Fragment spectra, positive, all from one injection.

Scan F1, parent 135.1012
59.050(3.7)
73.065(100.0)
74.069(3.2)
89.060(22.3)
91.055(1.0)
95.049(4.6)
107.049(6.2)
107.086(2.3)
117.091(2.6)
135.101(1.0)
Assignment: Likely 2-(2-Ethoxyethoxy)ethanol, CCOCCOCCO (C6H14O3, [M+H]+). Likely class: Organooxygen compounds. (p = 0.80). RT 7.3 min.
Chance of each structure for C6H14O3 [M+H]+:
- 2-(2-Ethoxyethoxy)ethanol, CCOCCOCCO (80%)
- not listed (20%)
Peaks:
- m/z 73.065 C4H9O+ (piece *CCOCC)
- m/z 89.060 C4H9O2+ (C2H6O lost)
- m/z 135.101 C6H15O3+ (precursor)

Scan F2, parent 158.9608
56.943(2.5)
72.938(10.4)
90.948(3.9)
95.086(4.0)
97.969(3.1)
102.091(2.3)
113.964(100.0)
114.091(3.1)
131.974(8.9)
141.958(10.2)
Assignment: Reads as inorganic or metal-containing ion. (p = 0.80). RT 7.0 min.

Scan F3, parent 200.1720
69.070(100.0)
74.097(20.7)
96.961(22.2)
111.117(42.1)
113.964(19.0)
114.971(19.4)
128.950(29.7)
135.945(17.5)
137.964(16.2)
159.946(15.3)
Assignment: Composition C12H23O2+; not identified further. What was isolated is the M+1 isotope of that ion. RT 7.3 min.

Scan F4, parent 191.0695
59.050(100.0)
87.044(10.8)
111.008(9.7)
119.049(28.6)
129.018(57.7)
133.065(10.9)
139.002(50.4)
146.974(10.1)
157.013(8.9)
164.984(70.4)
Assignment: Tentative composition C11H11O3+. Much of the strong signal is not assigned to this ion. RT 7.2 min.

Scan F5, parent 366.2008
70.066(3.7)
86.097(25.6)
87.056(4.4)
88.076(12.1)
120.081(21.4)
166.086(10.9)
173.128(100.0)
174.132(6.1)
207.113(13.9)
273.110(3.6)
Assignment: Tentatively Ser-Leu-Phe, CC(C)CC(NC(=O)C(N)CO)C(=O)NC(Cc1ccccc1)C(=O)O or a related isomer (C18H27N3O5, [M+H]+). (p = 0.52). RT 7.2 min.
Chance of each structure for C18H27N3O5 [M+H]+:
- Ser-Leu-Phe, CC(C)CC(NC(=O)C(N)CO)C(=O)NC(Cc1ccccc1)C(=O)O (26%)
- Ser-Ile-Phe, CCC(C)C(NC(=O)C(N)CO)C(=O)NC(Cc1ccccc1)C(=O)O (7%)
- not listed (67%)
Peaks:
- m/z 86.097 C5H12N+
- m/z 87.056 C3H7N2O+
- m/z 88.076 C4H10NO+
- m/z 120.081 C8H10N+
- m/z 166.086 C9H12NO2+
- m/z 173.128 C8H17N2O2+ (C10H11NO3 lost)
- m/z 207.113 C11H15N2O2+ (C7H13NO3 lost)

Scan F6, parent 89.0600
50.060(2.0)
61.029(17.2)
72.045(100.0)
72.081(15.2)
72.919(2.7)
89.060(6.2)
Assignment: Mass differences fit C2H4 to 61.029. Fragments with one fitting formula: 61.029 C2H5O2+. No confident formula. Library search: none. RT 7.2 min.

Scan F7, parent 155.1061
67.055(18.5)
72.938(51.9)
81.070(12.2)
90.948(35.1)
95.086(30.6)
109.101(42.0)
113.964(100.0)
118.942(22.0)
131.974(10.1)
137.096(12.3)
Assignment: C9H15O2+; most likely C9H14O2 as [M+H]+. No structure assigned. Much of the strong signal is not assigned to this ion. RT 7.1 min.

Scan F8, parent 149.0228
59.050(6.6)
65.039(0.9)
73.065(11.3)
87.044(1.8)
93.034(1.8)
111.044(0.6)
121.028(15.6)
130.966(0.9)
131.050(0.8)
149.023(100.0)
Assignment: Composition C8H5O3+; not identified further. RT 7.0 min.

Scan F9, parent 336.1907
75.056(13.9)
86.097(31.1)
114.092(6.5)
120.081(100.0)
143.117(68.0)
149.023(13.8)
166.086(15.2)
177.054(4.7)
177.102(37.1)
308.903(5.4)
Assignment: Tentatively Gly-Leu-Phe, CC(C)CC(NC(=O)CN)C(=O)NC(Cc1ccccc1)C(=O)O or a related isomer (C17H25N3O4, [M+H]+). (p = 0.51). RT 7.2 min.
Chance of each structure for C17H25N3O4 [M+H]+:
- Gly-Leu-Phe, CC(C)CC(NC(=O)CN)C(=O)NC(Cc1ccccc1)C(=O)O (29%)
- Gly-Phe-Leu, CC(C)CC(NC(=O)C(Cc1ccccc1)NC(=O)CN)C(=O)O (5%)
- Gly-Phe-Ile, CCC(C)C(NC(=O)C(Cc1ccccc1)NC(=O)CN)C(=O)O (5%)
- Gly-Ile-Phe, CCC(C)C(NC(=O)CN)C(=O)NC(Cc1ccccc1)C(=O)O (5%)
- not listed (56%)
Peaks:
- m/z 75.056 C2H7N2O+
- m/z 86.097 C5H12N+
- m/z 114.092 C6H12NO+
- m/z 120.081 C8H10N+
- m/z 143.117 C7H15N2O+ (C10H11NO3 lost)
- m/z 149.023 C8H5O3+ (C9H21N3O lost)
- m/z 166.086 C9H12NO2+ (C8H14N2O2 lost)
- m/z 177.054 C10H9O3+ (C7H17N3O lost)
- m/z 177.102 C10H13N2O+ (C7H13NO3 lost)

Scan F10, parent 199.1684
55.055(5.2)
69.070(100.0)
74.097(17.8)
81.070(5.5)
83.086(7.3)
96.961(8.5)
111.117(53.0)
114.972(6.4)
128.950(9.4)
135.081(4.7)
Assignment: C12H23O2+; most likely C12H22O2 as [M+H]+. No structure assigned. (p = 0.89). RT 7.1 min.
Peaks:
- m/z 55.055 C4H7+ (C8H16O2 lost)
- m/z 69.070 C5H9+ (C7H14O2 lost)
- m/z 81.070 C6H9+ (C6H14O2 lost)
- m/z 83.086 C6H11+ (C6H12O2 lost)
- m/z 111.117 C8H15+ (C4H8O2 lost)

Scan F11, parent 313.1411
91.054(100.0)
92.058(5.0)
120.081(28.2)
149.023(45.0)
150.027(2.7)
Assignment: Fragments with one fitting formula: 120.081 C8H10N+, 91.054 C7H7+. No confident formula. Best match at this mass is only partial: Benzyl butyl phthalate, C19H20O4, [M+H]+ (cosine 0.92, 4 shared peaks). RT 7.2 min.

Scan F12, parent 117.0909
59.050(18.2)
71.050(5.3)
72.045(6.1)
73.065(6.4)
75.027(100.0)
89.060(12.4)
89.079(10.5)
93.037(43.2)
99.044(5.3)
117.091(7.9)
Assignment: C6H13O2+; most likely C6H12O2 as [M+H]+. No structure assigned. Much of the strong signal is not assigned to this ion. RT 7.0 min.

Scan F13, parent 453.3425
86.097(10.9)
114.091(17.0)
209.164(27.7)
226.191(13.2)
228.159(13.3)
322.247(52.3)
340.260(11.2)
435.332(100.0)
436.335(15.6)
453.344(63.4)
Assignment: Tentatively O=C1CCCCCNC(=O)CCCCCNC(=O)CCCCCNC(=O)CCCCCN1 (C24H44N4O4, [M+H]+). Likely class: Lactams. (p = 0.64). RT 7.4 min.
Chance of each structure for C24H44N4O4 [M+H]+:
- O=C1CCCCCNC(=O)CCCCCNC(=O)CCCCCNC(=O)CCCCCN1 (64%)
- not listed (36%)
Peaks:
- m/z 86.097 C5H12N+
- m/z 114.091 C6H12NO+
- m/z 209.164 C12H21N2O+
- m/z 226.191 C12H24N3O+
- m/z 228.159 C12H22NO3+
- m/z 322.247 C18H32N3O2+ (C6H13NO2 lost)
- m/z 435.332 C24H43N4O3+ (H2O lost)
- m/z 453.344 C24H45N4O4+ (precursor)

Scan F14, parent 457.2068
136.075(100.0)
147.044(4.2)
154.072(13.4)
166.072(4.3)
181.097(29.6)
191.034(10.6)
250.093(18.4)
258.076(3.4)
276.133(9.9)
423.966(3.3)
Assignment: Tentatively Tyr-Gln-Phe, NC(=O)CCC(NC(=O)C(N)Cc1ccc(O)cc1)C(=O)NC(Cc1ccccc1)C(=O)O or a related isomer (C23H28N4O6, [M+H]+). (p = 0.52). RT 7.0 min.
Chance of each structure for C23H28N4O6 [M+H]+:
- Tyr-Gln-Phe, NC(=O)CCC(NC(=O)C(N)Cc1ccc(O)cc1)C(=O)NC(Cc1ccccc1)C(=O)O (38%)
- not listed (62%)
Peaks:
- m/z 136.075 C8H10NO+
- m/z 147.044 C9H7O2+
- m/z 154.072 C4H12NO5+
- m/z 181.097 C9H13N2O2+
- m/z 276.133 C14H18N3O3+ (C9H11NO3 lost)

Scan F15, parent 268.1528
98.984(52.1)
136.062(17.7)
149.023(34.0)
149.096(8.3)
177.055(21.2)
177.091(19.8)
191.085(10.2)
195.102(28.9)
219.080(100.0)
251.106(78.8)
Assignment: Mass differences fit C3H9NO2 to 177.091. Fragments with one fitting formula: 149.096 C10H13O+, 136.062 C5H6N5+. No confident formula. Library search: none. RT 7.2 min.

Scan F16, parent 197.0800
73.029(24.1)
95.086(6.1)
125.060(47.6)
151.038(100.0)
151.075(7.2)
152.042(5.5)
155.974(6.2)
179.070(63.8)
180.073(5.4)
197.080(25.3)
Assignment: Tentatively beta-Hydroxypropiovanillone, COc1cc(C(=O)CCO)ccc1O (C10H12O4, [M+H]+). (p = 0.62). RT 7.1 min.
Chance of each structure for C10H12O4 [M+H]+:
- beta-Hydroxypropiovanillone, COc1cc(C(=O)CCO)ccc1O (62%)
- 2,4'-dihydroxy-3'-methoxypropiophenone, COc1cc(C(=O)C(C)O)ccc1O (3%)
- not listed (35%)
Peaks:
- m/z 73.029 C3H5O2+ (C7H8O2 lost)
- m/z 95.086 C7H11+ (C3H2O4 lost)
- m/z 125.060 C7H9O2+ (C3H4O2 lost)
- m/z 151.038 C8H7O3+ (C2H6O lost)
- m/z 151.075 C9H11O2+ (CH2O2 lost)
- m/z 179.070 C10H11O3+ (H2O lost)
- m/z 197.080 C10H13O4+ (precursor)

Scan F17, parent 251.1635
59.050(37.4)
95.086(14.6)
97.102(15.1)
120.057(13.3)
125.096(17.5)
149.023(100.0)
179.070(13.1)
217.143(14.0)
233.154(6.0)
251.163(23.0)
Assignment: C15H23O3+; most likely C15H22O3 as [M+H]+. No structure assigned. RT 7.3 min.

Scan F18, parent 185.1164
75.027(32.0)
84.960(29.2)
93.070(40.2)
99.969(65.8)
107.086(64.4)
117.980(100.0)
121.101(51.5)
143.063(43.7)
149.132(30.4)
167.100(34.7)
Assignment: C10H17O3+; most likely C10H16O3 as [M+H]+. No structure assigned. Much of the strong signal is not assigned to this ion. RT 7.0 min.

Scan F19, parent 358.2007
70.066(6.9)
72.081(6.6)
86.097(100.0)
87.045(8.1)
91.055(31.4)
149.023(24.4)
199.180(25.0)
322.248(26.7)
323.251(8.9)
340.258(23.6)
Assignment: Tentative composition C21H28NO4+. This scan alone may not settle the call. (p = 0.72). RT 7.3 min.
Peaks:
- m/z 70.066 C4H8N+
- m/z 72.081 C4H10N+
- m/z 86.097 C5H12N+
- m/z 87.045 C4H7O2+
- m/z 91.055 C7H7+
- m/z 149.023 C8H5O3+

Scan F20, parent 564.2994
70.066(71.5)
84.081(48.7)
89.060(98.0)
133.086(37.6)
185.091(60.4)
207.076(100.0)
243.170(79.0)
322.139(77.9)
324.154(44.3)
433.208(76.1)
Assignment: Tentatively CCC(C)C1NC(=O)C2CCCCN2C(=O)C2CCCN2C(=O)CC(C(=O)O)NC(=O)C2CC(CCN2)OC1=O or a related isomer (C27H41N5O8, [M+H]+). (p = 0.51). RT 7.3 min.
Chance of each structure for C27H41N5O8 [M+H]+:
- CCC(C)C1NC(=O)C2CCCCN2C(=O)C2CCCN2C(=O)CC(C(=O)O)NC(=O)C2CC(CCN2)OC1=O (23%)
- not listed (77%)
Peaks:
- m/z 70.066 C4H8N+
- m/z 84.081 C5H10N+
- m/z 207.076 C10H11N2O3+
- m/z 243.170 C12H23N2O3+
- m/z 322.139 C15H20N3O5+
- m/z 324.154 C15H22N3O5+
- m/z 433.208 C21H29N4O6+ (C6H13NO2 lost)

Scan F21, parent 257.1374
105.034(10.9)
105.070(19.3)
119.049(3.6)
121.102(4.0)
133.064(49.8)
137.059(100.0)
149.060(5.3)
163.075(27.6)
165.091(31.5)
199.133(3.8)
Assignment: Tentatively 2-[4-(3-Hydroxypropyl)-2-methoxyphenoxy]-1,3-propanediol, COc1cc(CCCO)ccc1OC(CO)CO (C13H20O5, [M+H]+). (p = 0.63). RT 7.2 min.
Chance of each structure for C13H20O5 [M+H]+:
- 2-[4-(3-Hydroxypropyl)-2-methoxyphenoxy]-1,3-propanediol, COc1cc(CCCO)ccc1OC(CO)CO (63%)
- not listed (37%)
Peaks:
- m/z 105.034 C7H5O+ (C6H16O4 lost)
- m/z 105.070 C8H9+ (C5H12O5 lost)
- m/z 121.102 C9H13+ (C4H8O5 lost)
- m/z 133.064 C9H9O+ (C4H12O4 lost)
- m/z 137.059 C8H9O2+ (C5H12O3 lost)
- m/z 163.075 C10H11O2+ (C3H10O3 lost)
- m/z 165.091 C10H13O2+ (C3H8O3 lost)

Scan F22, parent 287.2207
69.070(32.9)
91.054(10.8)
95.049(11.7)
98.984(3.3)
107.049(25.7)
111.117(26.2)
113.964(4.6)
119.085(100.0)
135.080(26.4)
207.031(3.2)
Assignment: Likely 2,2,4-Trimethyl-1,3-pentadienol diisobutyrate, CC(C)C(=O)OCC(C)(C)C(OC(=O)C(C)C)C(C)C (C16H30O4, [M+H]+). (p = 0.80). RT 7.0 min.
Chance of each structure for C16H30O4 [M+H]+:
- 2,2,4-Trimethyl-1,3-pentadienol diisobutyrate, CC(C)C(=O)OCC(C)(C)C(OC(=O)C(C)C)C(C)C (80%)
- not listed (20%)
Peaks:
- m/z 69.070 C5H9+
- m/z 91.054 C7H7+ (C9H24O4 lost)
- m/z 95.049 C6H7O+ (C10H24O3 lost)
- m/z 107.049 C7H7O+ (C9H24O3 lost)
- m/z 111.117 C8H15+ (C8H16O4 lost)
- m/z 119.085 C9H11+ (C7H20O4 lost)
- m/z 135.080 C9H11O+ (C7H20O3 lost)

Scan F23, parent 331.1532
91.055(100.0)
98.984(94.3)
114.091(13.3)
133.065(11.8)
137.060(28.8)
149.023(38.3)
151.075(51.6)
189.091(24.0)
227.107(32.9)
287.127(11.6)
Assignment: C19H23O5+; most likely C19H22O5 as [M+H]+. No structure assigned. (p = 0.86). RT 7.3 min.
Peaks:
- m/z 91.055 C7H7+
- m/z 133.065 C9H9O+ (C10H14O4 lost)
- m/z 137.060 C8H9O2+ (C11H14O3 lost)
- m/z 149.023 C8H5O3+ (C11H18O2 lost)
- m/z 151.075 C9H11O2+ (C10H12O3 lost)
- m/z 189.091 C12H13O2+ (C7H10O3 lost)
- m/z 227.107 C15H15O2+ (C4H8O3 lost)
- m/z 287.127 C17H19O4+ (C2H4O lost)

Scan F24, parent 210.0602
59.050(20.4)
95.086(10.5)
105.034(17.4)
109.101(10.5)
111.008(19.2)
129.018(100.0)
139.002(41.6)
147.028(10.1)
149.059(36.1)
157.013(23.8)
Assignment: Likely Citric acid, O=C(O)CC(O)(CC(=O)O)C(=O)O (C6H8O7, [M+NH4]+). (p = 0.82). RT 7.2 min.
Chance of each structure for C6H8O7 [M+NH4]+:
- Citric acid, O=C(O)CC(O)(CC(=O)O)C(=O)O (82%)
- not listed (18%)
Peaks:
- m/z 59.050 C3H7O+ (C3H5NO6 lost)
- m/z 111.008 C5H3O3+ (CH9NO4 lost)
- m/z 129.018 C5H5O4+ (CH7NO3 lost)
- m/z 147.028 C5H7O5+ (CH5NO2 lost)
- m/z 157.013 C6H5O5+ (2 H2O + NH3 lost)

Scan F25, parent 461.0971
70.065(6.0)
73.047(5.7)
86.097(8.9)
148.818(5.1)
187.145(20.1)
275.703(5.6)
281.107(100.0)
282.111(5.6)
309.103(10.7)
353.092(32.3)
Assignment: Tentative formulas, best first: C19H22N2NaO8S+ 0.54. The first would be C19H22N2O8S as [M+Na]+. If C19H22N2NaO8S+: fragment formulas: 353.092 C17H18N2NaO3S+, 309.103 C16H18N2NaOS+, 86.097 C5H12N+, 70.065 C4H8N+. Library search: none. RT 7.2 min.

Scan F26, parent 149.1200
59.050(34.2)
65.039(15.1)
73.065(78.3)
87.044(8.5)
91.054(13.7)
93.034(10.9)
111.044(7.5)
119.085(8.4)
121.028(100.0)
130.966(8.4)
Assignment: Fragments with one fitting formula: 119.085 C9H11+, 91.054 C7H7+. No confident formula. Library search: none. RT 7.1 min.

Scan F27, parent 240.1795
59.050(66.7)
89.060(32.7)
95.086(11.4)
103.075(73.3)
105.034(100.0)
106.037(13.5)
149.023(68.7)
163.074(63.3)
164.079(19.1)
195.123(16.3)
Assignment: Composition C10H26NO5+; not identified further. RT 7.0 min.

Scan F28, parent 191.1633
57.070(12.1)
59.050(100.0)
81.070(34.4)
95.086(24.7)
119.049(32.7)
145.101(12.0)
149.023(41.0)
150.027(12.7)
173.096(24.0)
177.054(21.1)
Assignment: C10H23O3+; most likely C10H22O3 as [M+H]+. No structure assigned. (p = 0.89). RT 7.3 min.
Chance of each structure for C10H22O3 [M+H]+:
- 1-(1-butoxypropan-2-yloxy)propan-2-ol, CCCCOCC(C)OCC(C)O (8%)
- COCCOCCCOC(C)(C)C (in silico) (4%)
- not listed (88%)
Peaks:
- m/z 57.070 C4H9+ (C6H14O3 lost)
- m/z 59.050 C3H7O+ (C7H16O2 lost)
- m/z 81.070 C6H9+ (C4H14O3 lost)
- m/z 95.086 C7H11+ (C3H12O3 lost)

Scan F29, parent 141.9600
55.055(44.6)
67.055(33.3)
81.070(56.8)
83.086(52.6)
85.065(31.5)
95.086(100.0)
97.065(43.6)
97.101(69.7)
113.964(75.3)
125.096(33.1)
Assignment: No confident formula. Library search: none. RT 7.2 min.

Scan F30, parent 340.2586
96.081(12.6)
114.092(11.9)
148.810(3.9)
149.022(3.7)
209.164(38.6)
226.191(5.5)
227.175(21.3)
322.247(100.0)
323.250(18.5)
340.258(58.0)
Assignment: Likely O=C1CCCCCNC(=O)CCCCCNC(=O)CCCCCN1 (C18H33N3O3, [M+H]+). Likely class: Lactams. (p = 0.74). RT 7.3 min.
Chance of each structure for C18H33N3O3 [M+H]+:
- O=C1CCCCCNC(=O)CCCCCNC(=O)CCCCCN1 (74%)
- not listed (26%)
Peaks:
- m/z 96.081 C6H10N+
- m/z 114.092 C6H12NO+
- m/z 209.164 C12H21N2O+ (C6H13NO2 lost)
- m/z 226.191 C12H24N3O+ (C6H10O2 lost)
- m/z 227.175 C12H23N2O2+ (C6H11NO lost)
- m/z 322.247 C18H32N3O2+ (H2O lost)
- m/z 340.258 C18H34N3O3+ (precursor)

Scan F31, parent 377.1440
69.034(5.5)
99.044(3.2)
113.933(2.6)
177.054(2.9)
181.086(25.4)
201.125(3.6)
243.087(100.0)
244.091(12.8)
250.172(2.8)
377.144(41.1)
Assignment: Tentatively Riboflavin, Cc1cc2nc3c(=O)[nH]c(=O)nc-3n(CC(O)C(O)C(O)CO)c2cc1C (C17H20N4O6, [M+H]+). Likely class: Pteridines and derivatives. (p = 0.68). RT 7.0 min.
Chance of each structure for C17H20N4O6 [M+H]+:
- Riboflavin, Cc1cc2nc3c(=O)[nH]c(=O)nc-3n(CC(O)C(O)C(O)CO)c2cc1C (68%)
- Cc1cc2nc3[nH]c(=O)n(CC(O)C(O)C(O)CO)c(=O)c3nc2cc1C (11%)
- Cc1cc2nc(-c3nnco3)c(=O)n(CC(O)C(O)C(O)CO)c2cc1C (7%)
- Cc1cccc2c1nc1c(=O)n(C)c(=O)nc-1n2CC(O)C(O)C(O)CO (4%)
- not listed (10%)
Peaks:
- m/z 69.034 C4H5O+
- m/z 181.086 C10H13O3+ (C7H8N4O3 lost)
- m/z 377.144 C17H21N4O6+ (precursor)

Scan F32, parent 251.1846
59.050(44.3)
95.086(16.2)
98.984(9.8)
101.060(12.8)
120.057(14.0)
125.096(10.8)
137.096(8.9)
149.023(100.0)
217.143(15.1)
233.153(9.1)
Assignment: Tentative composition C12H27O5+. This scan alone may not settle the call. RT 7.4 min.

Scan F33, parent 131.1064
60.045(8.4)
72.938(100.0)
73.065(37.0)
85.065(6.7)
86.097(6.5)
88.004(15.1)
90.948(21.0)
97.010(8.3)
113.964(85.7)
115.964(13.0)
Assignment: C7H15O2+; most likely C7H14O2 as [M+H]+. No structure assigned. Much of the strong signal is not assigned to this ion. RT 7.2 min.

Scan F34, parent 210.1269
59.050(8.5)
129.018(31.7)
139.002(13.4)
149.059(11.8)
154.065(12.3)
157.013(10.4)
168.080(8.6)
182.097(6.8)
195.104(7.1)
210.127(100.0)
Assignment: Composition C15H16N+; not identified further. Another ion of the same compound would help confirm this. RT 7.3 min.

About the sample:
Listed for the study as a whole: Bacteria, Fungi
Acquired on: Q Exactive Plus
Study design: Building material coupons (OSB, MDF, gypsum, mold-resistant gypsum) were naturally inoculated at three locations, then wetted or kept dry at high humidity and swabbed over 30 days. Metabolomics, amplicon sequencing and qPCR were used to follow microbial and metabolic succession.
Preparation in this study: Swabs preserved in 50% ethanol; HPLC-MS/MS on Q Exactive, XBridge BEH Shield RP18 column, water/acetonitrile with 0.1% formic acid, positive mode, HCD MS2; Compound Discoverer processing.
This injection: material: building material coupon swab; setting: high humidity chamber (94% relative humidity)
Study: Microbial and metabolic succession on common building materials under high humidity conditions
